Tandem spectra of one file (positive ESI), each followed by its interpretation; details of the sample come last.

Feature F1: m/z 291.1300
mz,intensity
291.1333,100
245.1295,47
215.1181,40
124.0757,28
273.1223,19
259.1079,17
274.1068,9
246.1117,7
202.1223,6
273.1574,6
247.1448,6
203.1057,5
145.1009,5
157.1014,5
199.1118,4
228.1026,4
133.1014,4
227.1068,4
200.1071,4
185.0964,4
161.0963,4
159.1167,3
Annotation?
Low-mass fragments fit 124.0757 C7H10NO+. It comes off at 3.9 min.

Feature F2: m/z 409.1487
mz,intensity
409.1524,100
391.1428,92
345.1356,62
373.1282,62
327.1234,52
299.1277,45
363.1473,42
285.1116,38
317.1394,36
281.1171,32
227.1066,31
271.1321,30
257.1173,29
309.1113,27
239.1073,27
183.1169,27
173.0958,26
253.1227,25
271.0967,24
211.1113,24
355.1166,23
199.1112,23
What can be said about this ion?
Precursor loses 2 H2O to 373.1282, 3 H2O to 355.1166. It comes off at 3.9 min.

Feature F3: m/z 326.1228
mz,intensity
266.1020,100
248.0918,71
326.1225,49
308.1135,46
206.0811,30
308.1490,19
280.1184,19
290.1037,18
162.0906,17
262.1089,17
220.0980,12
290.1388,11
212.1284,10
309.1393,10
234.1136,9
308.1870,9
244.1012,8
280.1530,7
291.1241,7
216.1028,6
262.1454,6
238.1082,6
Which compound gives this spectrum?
Tentatively O=C(O)CCCC(NC(Cc1ccc(O)cc1)C(=O)O)C(=O)O or a related isomer (C15H19NO7, [M+H]+). Estimated probability 0.57. It comes off at 3.9 min.
Annotated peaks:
- 162.0906 C10H12NO+ (loss of C5H8O6)
- 206.0811 C11H12NO3+ (loss of C4H8O4)
- 212.1284 C11H18NO3+ (loss of C4H2O4)
- 216.1028 C13H14NO2+ (loss of C2H6O5)
- 238.1082 C12H16NO4+ (loss of C3H4O3)
- 248.0918 C13H14NO4+ (loss of C2H6O3)
- 266.1020 C13H16NO5+ (loss of C2H4O2)
- 280.1184 C14H18NO5+ (loss of CH2O2)
- 308.1135 C15H18NO6+ (loss of H2O)
- 326.1225 precursor
Chance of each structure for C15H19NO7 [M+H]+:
- O=C(O)CCCC(NC(Cc1ccc(O)cc1)C(=O)O)C(=O)O, p=28%
- CC(=O)OC(C)C(NC(Cc1ccc(O)cc1)C(=O)O)C(=O)O, p=18%
- not listed, p=54%

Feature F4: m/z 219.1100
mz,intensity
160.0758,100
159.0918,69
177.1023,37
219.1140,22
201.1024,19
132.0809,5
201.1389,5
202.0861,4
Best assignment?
Ranked ion formulas (unconfirmed): C10H16N2NaO2+, score 0.14. It comes off at 3.9 min.

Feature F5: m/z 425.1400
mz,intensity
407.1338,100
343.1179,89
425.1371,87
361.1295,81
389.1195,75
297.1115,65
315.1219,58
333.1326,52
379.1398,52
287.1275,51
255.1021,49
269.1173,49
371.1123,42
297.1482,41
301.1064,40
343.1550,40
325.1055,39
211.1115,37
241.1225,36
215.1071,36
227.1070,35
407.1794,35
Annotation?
Reads as calcium adduct ion (CaC15H31NO8S+). This scan alone may not settle the call. Estimated probability 0.69. It comes off at 3.9 min.

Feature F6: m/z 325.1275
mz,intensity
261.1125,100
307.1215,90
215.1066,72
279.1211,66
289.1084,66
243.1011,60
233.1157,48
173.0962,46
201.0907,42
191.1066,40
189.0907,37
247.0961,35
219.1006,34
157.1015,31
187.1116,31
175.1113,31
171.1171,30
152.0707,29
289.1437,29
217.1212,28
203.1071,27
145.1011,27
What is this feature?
Precursor loses CH2O2 + H2O to 261.1125. Low-mass fragments fit 171.1171 C13H15+, 157.1015 C12H13+, 152.0707 C8H10NO2+. It comes off at 3.9 min.

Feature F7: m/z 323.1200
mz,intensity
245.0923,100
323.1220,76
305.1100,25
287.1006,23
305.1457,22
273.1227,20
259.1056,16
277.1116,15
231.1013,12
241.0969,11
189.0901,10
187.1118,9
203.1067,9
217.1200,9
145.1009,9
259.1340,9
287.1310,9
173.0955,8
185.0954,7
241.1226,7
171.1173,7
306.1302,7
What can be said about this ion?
Reads as calcium adduct ion (CaC15H24N2OCl+). Estimated probability 0.54. It comes off at 3.9 min.

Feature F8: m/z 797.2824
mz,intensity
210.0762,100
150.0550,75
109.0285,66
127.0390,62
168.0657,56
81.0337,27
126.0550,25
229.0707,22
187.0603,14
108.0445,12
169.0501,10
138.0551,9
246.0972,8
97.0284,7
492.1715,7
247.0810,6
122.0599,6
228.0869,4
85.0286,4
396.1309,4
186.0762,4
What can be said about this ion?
Tentative composition C32H49N2O21+. Estimated probability 0.55. It comes off at 3.9 min.
Annotated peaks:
- 81.0337 C5H5O+
- 85.0286 C4H5O2+
- 97.0284 C5H5O2+
- 108.0445 C6H6NO+
- 109.0285 C6H5O2+
- 122.0599 C7H8NO+
- 126.0550 C6H8NO2+
- 127.0390 C6H7O3+
- 138.0551 C7H8NO2+
- 150.0550 C8H8NO2+
- 168.0657 C8H10NO3+
- 169.0501 C8H9O4+
- 186.0762 C8H12NO4+
- 187.0603 C8H11O5+
- 210.0762 C10H12NO4+
- 228.0869 C10H14NO5+
- 229.0707 C10H13O6+
- 246.0972 C10H16NO6+
- 247.0810 C10H15O7+
- 492.1715 C20H30NO13+

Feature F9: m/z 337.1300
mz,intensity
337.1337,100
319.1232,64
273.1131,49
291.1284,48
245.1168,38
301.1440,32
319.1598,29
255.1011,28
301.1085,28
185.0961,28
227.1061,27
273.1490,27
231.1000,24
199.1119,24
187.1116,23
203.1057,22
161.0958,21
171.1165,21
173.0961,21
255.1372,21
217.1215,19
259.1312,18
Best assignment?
Ion formula C17H21O7+; adduct and structure open. Estimated probability 0.98. It comes off at 3.9 min.
Annotated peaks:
- 161.0958 C11H13O+ (loss of C6H8O6)
- 171.1165 C13H15+ (loss of C4H6O7)
- 173.0961 C12H13O+ (loss of C5H8O6)
- 185.0961 C13H13O+ (loss of C4H8O6)
- 187.1116 C13H15O+ (loss of C4H6O6)
- 199.1119 C14H15O+ (loss of C3H6O6)
- 203.1057 C13H15O2+ (loss of C4H6O5)
- 217.1215 C14H17O2+ (loss of C3H4O5)
- 227.1061 C15H15O2+ (loss of C2H6O5)
- 245.1168 C15H17O3+ (loss of C2H4O4)
- 255.1011 C16H15O3+ (loss of CH6O4)
- 273.1131 C16H17O4+ (loss of CH2O2 + H2O)

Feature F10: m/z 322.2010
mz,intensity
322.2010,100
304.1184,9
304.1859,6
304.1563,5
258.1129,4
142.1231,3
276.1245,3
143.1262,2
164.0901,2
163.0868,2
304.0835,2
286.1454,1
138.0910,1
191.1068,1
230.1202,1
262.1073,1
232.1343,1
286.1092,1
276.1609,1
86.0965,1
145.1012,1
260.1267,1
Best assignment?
Tentative composition C18H28NO4+. It comes off at 4.0 min.

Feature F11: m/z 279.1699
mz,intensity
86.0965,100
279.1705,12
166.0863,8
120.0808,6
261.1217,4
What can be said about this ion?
Tentatively H-Leu-Phe-OH, CC(C)CC(N)C(=O)NC(Cc1ccccc1)C(=O)O or a related isomer (C15H22N2O3, [M+H]+). Class: Carboxylic acids and derivatives. Estimated probability 0.59. It comes off at 4.0 min.
Annotated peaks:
- 86.0965 C5H12N+ (loss of C10H11NO3)
- 120.0808 C8H10N+ (loss of C7H13NO3)
- 166.0863 C9H12NO2+ (loss of C6H11NO)
- 279.1705 precursor
Chance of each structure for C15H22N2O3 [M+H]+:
- H-Leu-Phe-OH, CC(C)CC(N)C(=O)NC(Cc1ccccc1)C(=O)O, p=27%
- H-Ile-Phe, CCC(C)C(N)C(=O)NC(Cc1ccccc1)C(=O)O, p=7%
- not listed, p=66%

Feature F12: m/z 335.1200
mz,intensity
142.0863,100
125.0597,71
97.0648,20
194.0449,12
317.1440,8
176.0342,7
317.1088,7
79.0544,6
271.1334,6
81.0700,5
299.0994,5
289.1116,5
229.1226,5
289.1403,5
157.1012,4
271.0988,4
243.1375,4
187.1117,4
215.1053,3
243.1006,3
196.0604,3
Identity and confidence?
Low-mass fragments fit 142.0863 C7H12NO2+, 125.0597 C7H9O2+, 97.0648 C6H9O+, 81.0700 C6H9+, 79.0544 C6H7+. It comes off at 4.0 min.

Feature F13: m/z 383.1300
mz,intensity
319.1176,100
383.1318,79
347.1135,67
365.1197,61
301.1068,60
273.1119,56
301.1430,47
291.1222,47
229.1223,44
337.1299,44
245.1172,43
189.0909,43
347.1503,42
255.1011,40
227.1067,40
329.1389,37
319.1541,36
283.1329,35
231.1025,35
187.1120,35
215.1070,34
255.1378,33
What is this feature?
Reads as calcium adduct ion (CaC18H28O4Cl+). Estimated probability 0.62. It comes off at 4.0 min.

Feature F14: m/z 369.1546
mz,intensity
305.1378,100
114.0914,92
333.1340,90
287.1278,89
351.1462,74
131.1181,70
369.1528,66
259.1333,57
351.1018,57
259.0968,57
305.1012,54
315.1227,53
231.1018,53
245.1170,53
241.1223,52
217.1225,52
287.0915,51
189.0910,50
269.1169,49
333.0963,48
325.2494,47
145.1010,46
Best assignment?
Reads as calcium adduct ion (CaC12H29N2O8+). Estimated probability 0.54. It comes off at 4.1 min.

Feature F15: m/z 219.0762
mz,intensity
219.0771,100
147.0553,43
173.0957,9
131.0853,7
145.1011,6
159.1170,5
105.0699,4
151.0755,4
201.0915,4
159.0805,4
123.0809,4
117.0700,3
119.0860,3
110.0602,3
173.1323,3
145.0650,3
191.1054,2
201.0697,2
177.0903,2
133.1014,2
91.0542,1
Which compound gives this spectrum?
Tentatively O=C(O)CCn1cnc2ccccc2c1=O or a related isomer (C11H10N2O3, [M+H]+). Estimated probability 0.53. It comes off at 4.2 min.
Annotated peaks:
- 105.0699 C8H9+ (loss of C3H2N2O3)
- 110.0602 C6H8NO+ (loss of C5H3NO2)
- 117.0700 C9H9+ (loss of C2H2N2O3)
- 119.0860 C9H11+ (loss of C2N2O3)
- 123.0809 C8H11O+ (loss of C3N2O2)
- 131.0853 C10H11+ (loss of CN2O3)
- 145.0650 C10H9O+ (loss of CH2N2O2)
- 147.0553 C8H7N2O+ (loss of C3H4O2)
- 151.0755 C9H11O2+ (loss of C2N2O)
- 219.0771 precursor
Chance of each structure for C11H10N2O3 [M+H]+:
- O=C(O)CCn1cnc2ccccc2c1=O, p=14%
- 2-(4-oxoquinazolin-3(4H)-yl)propanoic acid, CC(C(=O)O)n1cnc2ccccc2c1=O, p=3%
- not listed, p=83%

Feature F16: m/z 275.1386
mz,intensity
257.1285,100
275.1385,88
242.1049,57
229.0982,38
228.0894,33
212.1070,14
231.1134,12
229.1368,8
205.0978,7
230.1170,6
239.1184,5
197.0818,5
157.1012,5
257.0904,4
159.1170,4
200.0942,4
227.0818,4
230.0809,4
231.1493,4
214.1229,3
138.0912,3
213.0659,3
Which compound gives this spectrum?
Ion C15H19N2O3+, likely [M+H]+ of C15H18N2O3; structure open. Estimated probability 0.75. It comes off at 4.2 min.
Annotated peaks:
- 157.1012 C12H13+ (loss of C3H6N2O3)
- 159.1170 C12H15+ (loss of C3H4N2O3)
- 205.0978 C11H13N2O2+ (loss of C4H6O)
- 212.1070 C14H14NO+ (loss of CH5NO2)
- 228.0894 C13H12N2O2+•
- 230.1170 C14H16NO2+ (loss of CH3NO)
- 231.1134 C13H15N2O2+ (loss of C2H4O)
- 239.1184 C15H15N2O+ (loss of 2 H2O)
- 242.1049 C14H14N2O2+•
- 257.1285 C15H17N2O2+ (loss of H2O)
- 275.1385 precursor

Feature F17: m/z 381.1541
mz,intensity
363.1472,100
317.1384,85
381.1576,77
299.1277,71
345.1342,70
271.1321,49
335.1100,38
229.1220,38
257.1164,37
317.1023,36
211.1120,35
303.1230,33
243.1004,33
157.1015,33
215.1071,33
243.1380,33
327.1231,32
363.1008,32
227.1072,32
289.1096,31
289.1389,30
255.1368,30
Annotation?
Precursor loses 2 H2O to 345.1342, 3 H2O to 327.1231, CH2O2 + H2O to 317.1384. Low-mass fragments fit 157.1015 C12H13+. It comes off at 4.2 min.

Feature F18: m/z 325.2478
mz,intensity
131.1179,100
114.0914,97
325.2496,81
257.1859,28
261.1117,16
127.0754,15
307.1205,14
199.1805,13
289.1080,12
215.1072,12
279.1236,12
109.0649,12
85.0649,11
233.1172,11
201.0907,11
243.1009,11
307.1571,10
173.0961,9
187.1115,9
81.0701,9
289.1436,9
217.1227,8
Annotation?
Tentative composition C18H33N2O3+. Estimated probability 0.80. It comes off at 4.2 min.
Annotated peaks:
- 81.0701 C6H9+
- 85.0649 C5H9O+
- 109.0649 C7H9O+
- 114.0914 C6H12NO+
- 127.0754 C7H11O2+ (loss of C11H22N2O)
- 131.1179 C6H15N2O+ (loss of C12H18O2)
- 173.0961 C12H13O+ (loss of C6H20N2O2)
- 199.1805 C11H23N2O+ (loss of C7H10O2)
- 257.1859 C13H25N2O3+ (loss of C5H8)
- 325.2496 precursor

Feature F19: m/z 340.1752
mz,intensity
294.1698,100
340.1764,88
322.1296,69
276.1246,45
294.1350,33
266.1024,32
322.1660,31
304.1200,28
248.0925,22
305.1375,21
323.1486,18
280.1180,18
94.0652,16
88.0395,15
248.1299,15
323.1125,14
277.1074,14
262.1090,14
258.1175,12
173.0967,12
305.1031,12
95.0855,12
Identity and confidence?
Tentative composition C17H26NO6+. Estimated probability 0.79. It comes off at 4.2 min.
Annotated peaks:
- 88.0395 C3H6NO2+
- 94.0652 C6H8N+
- 95.0855 C7H11+
- 173.0967 C12H13O+ (loss of C5H13NO5)
- 266.1024 C13H16NO5+ (loss of C4H10O)
- 277.1074 C15H17O5+ (loss of C2H9NO)
- 280.1180 C14H18NO5+ (loss of C3H8O)
- 294.1350 C15H20NO5+ (loss of C2H6O)
- 294.1698 C16H24NO4+ (loss of CH2O2)
- 305.1375 C17H21O5+ (loss of H2O + NH3)
- 322.1660 C17H24NO5+ (loss of H2O)
- 323.1486 C17H23O6+ (loss of NH3)
- 340.1764 precursor

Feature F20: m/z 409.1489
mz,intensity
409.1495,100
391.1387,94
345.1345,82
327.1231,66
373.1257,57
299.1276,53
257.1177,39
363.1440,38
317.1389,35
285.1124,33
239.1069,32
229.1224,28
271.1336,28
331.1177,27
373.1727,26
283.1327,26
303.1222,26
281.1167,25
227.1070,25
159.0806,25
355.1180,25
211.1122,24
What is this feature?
Tentatively Eurycomanone, C=C1C(O)C2(O)OCC34C(CC5C(C)=CC(=O)C(O)C5(C)C23)OC(=O)C(O)C14O or a related isomer (C20H24O9, [M+H]+). Estimated probability 0.56. It comes off at 4.2 min.
Annotated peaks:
- 159.0806 C11H11O+
- 211.1122 C15H15O+ (loss of C5H10O8)
- 227.1070 C15H15O2+ (loss of C5H10O7)
- 229.1224 C15H17O2+ (loss of C5H8O7)
- 239.1069 C16H15O2+ (loss of C4H10O7)
- 257.1177 C16H17O3+ (loss of C4H8O6)
- 271.1336 C17H19O3+ (loss of C3H6O6)
- 281.1167 C18H17O3+ (loss of C2H8O6)
- 283.1327 C18H19O3+ (loss of C2H6O6)
- 285.1124 C17H17O4+ (loss of C3H8O5)
- 299.1276 C18H19O4+ (loss of C2H6O5)
- 303.1222 C17H19O5+ (loss of C3H6O4)
- 317.1389 C18H21O5+ (loss of C2H4O4)
- 327.1231 C19H19O5+ (loss of CH6O4)
- 331.1177 C18H19O6+ (loss of C2H6O3)
- 345.1345 C19H21O6+ (loss of CH2O2 + H2O)
- 355.1180 C20H19O6+ (loss of 3 H2O)
- 363.1440 C19H23O7+ (loss of CH2O2)
- 391.1387 C20H23O8+ (loss of H2O)
- 409.1495 precursor
Chance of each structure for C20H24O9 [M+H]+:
- Eurycomanone, C=C1C(O)C2(O)OCC34C(CC5C(C)=CC(=O)C(O)C5(C)C23)OC(=O)C(O)C14O, p=19%
- CC1C(=O)OC2C(O)C34C5CC(C(C)(C)C)C36CC(=O)OC6OC4(C(=O)O5)C12O, p=9%
- CC1=CC(=O)C(O)C2(C)C1CC1OC(=O)C(O)C3(O)C(C)C4(O)C(=O)OCC13C42, p=7%
- not listed, p=65%

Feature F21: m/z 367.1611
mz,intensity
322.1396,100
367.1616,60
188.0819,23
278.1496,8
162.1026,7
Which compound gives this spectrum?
Tentative composition C16H23N4O6+. Estimated probability 0.76. It comes off at 4.3 min.
Annotated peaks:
- 162.1026 C9H12N3+
- 188.0819 C10H10N3O+ (loss of C6H13NO5)
- 278.1496 C14H20N3O3+ (loss of C2H3NO3)
- 322.1396 C15H20N3O5+ (loss of CH3NO)
- 367.1616 precursor

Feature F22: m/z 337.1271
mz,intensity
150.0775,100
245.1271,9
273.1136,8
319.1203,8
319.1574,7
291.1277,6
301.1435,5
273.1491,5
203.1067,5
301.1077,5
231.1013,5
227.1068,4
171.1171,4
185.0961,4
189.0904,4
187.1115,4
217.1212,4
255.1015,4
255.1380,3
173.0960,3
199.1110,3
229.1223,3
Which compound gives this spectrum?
Ion formula C17H21O7+; adduct and structure open. This scan alone may not settle the call. Some main peaks are unassigned, so the spectrum may be mixed. It comes off at 4.3 min.

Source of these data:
Source given for the study: environmental samples
MS platform: Q Exactive
Preparation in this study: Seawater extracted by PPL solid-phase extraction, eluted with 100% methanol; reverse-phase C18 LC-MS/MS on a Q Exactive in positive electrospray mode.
Material: seawater dissolved organic matter
Method: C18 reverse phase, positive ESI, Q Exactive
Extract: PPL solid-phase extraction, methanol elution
Latitude and longitude as deposited: 34.85 N, 121.59 W
Dataset: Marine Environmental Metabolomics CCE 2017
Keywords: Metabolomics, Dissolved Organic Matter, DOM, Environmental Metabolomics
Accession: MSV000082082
